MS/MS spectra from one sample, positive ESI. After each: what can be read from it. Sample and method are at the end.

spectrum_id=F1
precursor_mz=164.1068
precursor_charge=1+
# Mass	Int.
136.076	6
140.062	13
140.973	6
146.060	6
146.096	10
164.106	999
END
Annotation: Ion C10H14NO+, likely [M+H]+ of C10H13NO; structure open. RT 1.0 min.

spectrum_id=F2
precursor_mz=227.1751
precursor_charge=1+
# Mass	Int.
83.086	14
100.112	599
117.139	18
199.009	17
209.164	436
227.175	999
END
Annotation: Ion C12H23N2O2+, likely [M+H]+ of C12H22N2O2; structure open. Confidence 0.83. RT 0.9 min.
Chance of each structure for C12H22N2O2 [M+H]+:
- 0.38 1,8-diazacyclotetradecane-2,7-dione, O=C1CCCCC(=O)NCCCCCCN1
- 0.62 something else

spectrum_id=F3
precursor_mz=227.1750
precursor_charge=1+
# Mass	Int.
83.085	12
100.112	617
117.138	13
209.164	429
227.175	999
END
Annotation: Ion C12H23N2O2+, likely [M+H]+ of C12H22N2O2; structure open. Confidence 0.84. RT 0.7 min.
Chance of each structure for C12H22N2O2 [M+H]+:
- 0.38 1,8-diazacyclotetradecane-2,7-dione, O=C1CCCCC(=O)NCCCCCCN1
- 0.62 something else

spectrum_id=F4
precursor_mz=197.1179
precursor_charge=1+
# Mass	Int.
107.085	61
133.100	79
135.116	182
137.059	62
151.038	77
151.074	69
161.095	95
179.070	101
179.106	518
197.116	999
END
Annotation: Losses from the precursor: H2O to 179.106. By mass alone: 135.116 C10H15+, 107.085 C8H11+. RT 0.8 min.

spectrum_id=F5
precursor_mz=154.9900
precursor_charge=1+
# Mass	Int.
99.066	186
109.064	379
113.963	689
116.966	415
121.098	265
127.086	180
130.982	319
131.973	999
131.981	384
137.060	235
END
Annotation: Reads as inorganic or metal-containing ion. Confidence 0.80. RT 1.0 min.

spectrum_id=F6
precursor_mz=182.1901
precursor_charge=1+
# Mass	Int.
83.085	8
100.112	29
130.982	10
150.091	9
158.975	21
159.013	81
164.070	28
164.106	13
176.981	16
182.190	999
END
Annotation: Best ion formula, uncertain: C12H24N+. RT 0.9 min.

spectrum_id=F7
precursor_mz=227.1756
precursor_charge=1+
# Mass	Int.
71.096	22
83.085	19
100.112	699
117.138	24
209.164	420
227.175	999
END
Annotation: Ion C12H23N2O2+, likely [M+H]+ of C12H22N2O2; structure open. Confidence 0.83. RT 0.4 min.
Chance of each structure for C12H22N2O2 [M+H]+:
- 0.38 1,8-diazacyclotetradecane-2,7-dione, O=C1CCCCC(=O)NCCCCCCN1
- 0.62 something else

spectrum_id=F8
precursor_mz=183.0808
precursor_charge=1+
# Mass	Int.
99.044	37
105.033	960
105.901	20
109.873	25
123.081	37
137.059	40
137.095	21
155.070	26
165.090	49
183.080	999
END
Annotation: [M+H]+ of C13H10O, probably Benzophenone, O=C(c1ccccc1)c1ccccc1. Class: Benzene and substituted derivatives. Confidence 0.85. RT 0.5 min.
Chance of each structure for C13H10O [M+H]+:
- 0.85 Benzophenone, O=C(c1ccccc1)c1ccccc1
- 0.15 something else

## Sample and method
Source given for the study: environmental samples
Instrument: LTQ Orbitrap Elite
Study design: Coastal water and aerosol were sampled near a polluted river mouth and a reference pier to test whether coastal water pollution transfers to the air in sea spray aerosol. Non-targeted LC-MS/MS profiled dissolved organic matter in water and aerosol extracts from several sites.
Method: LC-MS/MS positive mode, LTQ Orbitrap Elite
Setting: coastal air
Material: aerosol
Latitude and longitude as deposited: 32.63 N, 117.14 W
Title: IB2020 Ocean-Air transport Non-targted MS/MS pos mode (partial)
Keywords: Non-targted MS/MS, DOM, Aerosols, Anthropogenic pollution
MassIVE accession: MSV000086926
